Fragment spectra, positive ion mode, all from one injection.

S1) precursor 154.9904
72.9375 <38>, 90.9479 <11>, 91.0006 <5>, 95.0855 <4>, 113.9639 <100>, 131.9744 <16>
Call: Reads as inorganic or metal-containing ion. Confidence 0.80. It comes off at 545 s.

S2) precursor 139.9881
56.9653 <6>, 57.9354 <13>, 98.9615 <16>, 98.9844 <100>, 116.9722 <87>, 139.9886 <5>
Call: Reads as inorganic or metal-containing ion. Confidence 0.80. It comes off at 527 s.

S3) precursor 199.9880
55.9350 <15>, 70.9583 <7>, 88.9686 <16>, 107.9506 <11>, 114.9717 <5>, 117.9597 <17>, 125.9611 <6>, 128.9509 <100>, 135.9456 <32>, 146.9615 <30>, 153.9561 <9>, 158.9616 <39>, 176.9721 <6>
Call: Reads as inorganic or metal-containing ion. Confidence 0.80. It comes off at 530 s.

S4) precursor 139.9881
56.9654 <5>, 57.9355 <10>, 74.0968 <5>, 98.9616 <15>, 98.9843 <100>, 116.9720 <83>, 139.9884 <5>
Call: Reads as inorganic or metal-containing ion. Confidence 0.80. It comes off at 546 s.

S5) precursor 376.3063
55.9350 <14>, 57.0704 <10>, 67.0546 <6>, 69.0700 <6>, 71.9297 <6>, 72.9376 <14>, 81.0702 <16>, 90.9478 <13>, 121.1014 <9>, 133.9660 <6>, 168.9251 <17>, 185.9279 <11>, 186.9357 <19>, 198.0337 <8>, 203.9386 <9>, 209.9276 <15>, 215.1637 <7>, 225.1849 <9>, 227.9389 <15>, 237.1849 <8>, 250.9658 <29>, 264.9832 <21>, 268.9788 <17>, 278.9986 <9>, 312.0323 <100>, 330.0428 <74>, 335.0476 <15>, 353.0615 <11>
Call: Ion formula C20H42NO5+; adduct and structure open. This scan alone may not settle the call. Some main peaks are unassigned, so the spectrum may be mixed. It comes off at 546 s.

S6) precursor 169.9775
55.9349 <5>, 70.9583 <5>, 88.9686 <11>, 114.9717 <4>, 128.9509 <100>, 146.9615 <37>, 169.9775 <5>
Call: Reads as inorganic or metal-containing ion. Confidence 0.80. It comes off at 533 s.

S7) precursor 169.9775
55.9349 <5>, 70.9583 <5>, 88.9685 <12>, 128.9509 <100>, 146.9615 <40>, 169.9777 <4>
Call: Reads as inorganic or metal-containing ion. Confidence 0.80. It comes off at 545 s.

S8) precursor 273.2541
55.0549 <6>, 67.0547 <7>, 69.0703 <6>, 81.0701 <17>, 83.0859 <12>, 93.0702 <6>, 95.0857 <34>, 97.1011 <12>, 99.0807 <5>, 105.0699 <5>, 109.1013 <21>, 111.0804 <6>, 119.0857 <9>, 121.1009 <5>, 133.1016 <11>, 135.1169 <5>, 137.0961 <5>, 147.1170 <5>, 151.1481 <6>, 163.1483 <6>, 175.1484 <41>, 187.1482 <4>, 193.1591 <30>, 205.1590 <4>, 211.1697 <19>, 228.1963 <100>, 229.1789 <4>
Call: Neutral losses: C2H7N to 228.1963. Small ions: 151.1481 C11H19+, 109.1013 C8H13+, 97.1011 C7H13+, 95.0857 C7H11+, 83.0859 C6H11+, 81.0701 C6H9+, 69.0703 C5H9+, 67.0547 C5H7+, 55.0549 C4H7+. Tentative formulas, best first: C15H33N2O2+, score 0.17. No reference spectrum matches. It comes off at 524 s.

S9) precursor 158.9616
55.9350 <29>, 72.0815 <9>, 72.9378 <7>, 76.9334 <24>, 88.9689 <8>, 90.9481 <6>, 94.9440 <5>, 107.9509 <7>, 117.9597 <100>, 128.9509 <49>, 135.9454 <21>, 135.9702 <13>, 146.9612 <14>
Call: Reads as inorganic or metal-containing ion. Confidence 0.80. It comes off at 524 s.

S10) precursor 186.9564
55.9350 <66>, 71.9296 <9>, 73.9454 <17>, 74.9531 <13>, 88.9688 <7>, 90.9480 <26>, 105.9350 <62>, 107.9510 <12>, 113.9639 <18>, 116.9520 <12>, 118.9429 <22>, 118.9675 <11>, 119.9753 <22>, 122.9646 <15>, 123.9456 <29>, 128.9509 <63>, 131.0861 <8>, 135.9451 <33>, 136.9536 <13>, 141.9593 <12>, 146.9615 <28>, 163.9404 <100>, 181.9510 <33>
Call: Reads as inorganic or metal-containing ion. Confidence 0.80. It comes off at 531 s.

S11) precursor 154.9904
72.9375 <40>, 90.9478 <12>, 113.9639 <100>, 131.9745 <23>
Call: Reads as inorganic or metal-containing ion. Confidence 0.80. It comes off at 535 s.

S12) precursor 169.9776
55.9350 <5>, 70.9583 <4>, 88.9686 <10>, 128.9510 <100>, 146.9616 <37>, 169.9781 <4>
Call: Reads as inorganic or metal-containing ion. Confidence 0.80. It comes off at 528 s.

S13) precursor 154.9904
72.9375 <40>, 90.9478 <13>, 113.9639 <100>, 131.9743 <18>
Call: Reads as inorganic or metal-containing ion. Confidence 0.80. It comes off at 528 s.

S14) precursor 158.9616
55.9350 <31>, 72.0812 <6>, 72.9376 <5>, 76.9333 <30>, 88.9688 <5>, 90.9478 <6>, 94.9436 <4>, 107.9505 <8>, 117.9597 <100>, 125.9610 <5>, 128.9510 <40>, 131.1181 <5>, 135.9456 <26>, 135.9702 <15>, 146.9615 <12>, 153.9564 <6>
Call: Reads as inorganic or metal-containing ion. Confidence 0.80. It comes off at 535 s.

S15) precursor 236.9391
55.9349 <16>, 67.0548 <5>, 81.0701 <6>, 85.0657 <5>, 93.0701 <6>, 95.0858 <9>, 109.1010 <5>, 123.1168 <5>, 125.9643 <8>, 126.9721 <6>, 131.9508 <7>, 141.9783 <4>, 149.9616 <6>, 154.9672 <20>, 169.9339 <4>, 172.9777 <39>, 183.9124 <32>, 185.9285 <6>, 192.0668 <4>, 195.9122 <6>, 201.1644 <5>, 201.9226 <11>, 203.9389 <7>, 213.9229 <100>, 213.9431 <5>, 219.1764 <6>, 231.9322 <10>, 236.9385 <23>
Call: Reads as inorganic or metal-containing ion. Confidence 0.80. It comes off at 526 s.

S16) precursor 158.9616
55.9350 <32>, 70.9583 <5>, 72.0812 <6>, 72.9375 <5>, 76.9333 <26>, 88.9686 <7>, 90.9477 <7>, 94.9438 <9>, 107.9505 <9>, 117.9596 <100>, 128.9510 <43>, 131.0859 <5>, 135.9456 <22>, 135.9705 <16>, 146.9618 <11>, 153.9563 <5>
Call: Reads as inorganic or metal-containing ion. Confidence 0.80. It comes off at 530 s.

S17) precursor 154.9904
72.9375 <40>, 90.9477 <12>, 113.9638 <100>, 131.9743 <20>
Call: Reads as inorganic or metal-containing ion. Confidence 0.80. It comes off at 540 s.

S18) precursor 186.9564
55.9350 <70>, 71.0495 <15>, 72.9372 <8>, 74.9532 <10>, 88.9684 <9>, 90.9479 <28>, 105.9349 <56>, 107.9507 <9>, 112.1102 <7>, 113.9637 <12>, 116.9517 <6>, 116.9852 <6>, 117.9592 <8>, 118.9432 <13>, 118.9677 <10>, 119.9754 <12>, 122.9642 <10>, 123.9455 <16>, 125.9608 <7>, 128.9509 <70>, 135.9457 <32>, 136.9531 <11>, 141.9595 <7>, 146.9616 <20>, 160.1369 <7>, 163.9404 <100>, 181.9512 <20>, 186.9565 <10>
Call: Reads as inorganic or metal-containing ion. Confidence 0.80. It comes off at 536 s.

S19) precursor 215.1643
55.0548 <10> C4H7+, 57.0341 <21> C3H5O+, 57.0705 <38> C4H9+, 67.0548 <17> C5H7+, 69.0704 <14> C5H9+, 71.0496 <67> C4H7O+, 71.0860 <64> C5H11+, 81.0702 <49> C6H9+, 83.0860 <12> C6H11+, 89.0602 <7>, 93.0701 <17> C7H9+, 95.0857 <76> C7H11+, 99.0803 <28> C6H11O+, 105.0701 <12> C8H9+, 109.1015 <22> C8H13+, 113.0602 <8> C6H9O2+, 119.0862 <11> C9H11+ loss of C3H12O3, 121.1013 <10> C9H13+ loss of C3H10O3, 123.1175 <14> C9H15+ loss of C3H8O3, 137.1330 <8> C10H17+ loss of C2H6O3, 141.1279 <18> C9H17O+ loss of C3H6O2, 151.1484 <26> C11H19+ loss of CH2O2 + H2O, 159.1387 <13> C9H19O2+ loss of C3H4O, 161.1322 <37> C12H17+ loss of 3 H2O, 169.1591 <12> C11H21O+ loss of CH2O2, 179.1437 <11> C12H19O+ loss of 2 H2O, 197.1547 <7> C12H21O2+ loss of H2O, 215.1644 <100> precursor
Call: Tentatively the lipid MG 9:0 (C12H24O4, [M+H-H2O]+). Confidence 0.65. It comes off at 535 s.

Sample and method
Mass spectrometer: Q Exactive
Method: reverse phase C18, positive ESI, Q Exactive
Material: Cheese
Extract: methanol-water 1:1
Study: Burger ingredients common human diet
